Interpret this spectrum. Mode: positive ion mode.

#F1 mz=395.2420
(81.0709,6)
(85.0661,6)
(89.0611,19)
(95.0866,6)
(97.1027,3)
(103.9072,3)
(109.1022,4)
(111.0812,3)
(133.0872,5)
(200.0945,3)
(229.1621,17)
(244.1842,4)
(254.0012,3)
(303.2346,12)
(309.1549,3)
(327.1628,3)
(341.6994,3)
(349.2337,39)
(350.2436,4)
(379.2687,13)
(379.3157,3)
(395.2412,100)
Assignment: Ion formula probably C20H36NaO6+. This scan alone may not settle the call. RT = 5.8 min

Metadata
Listed for the study as a whole: Homo sapiens, environmental samples
Acquired on: Orbitrap (Q-Exactive)
Preparation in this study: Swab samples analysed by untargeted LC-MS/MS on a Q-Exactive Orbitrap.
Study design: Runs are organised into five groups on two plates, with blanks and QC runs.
Material: swab
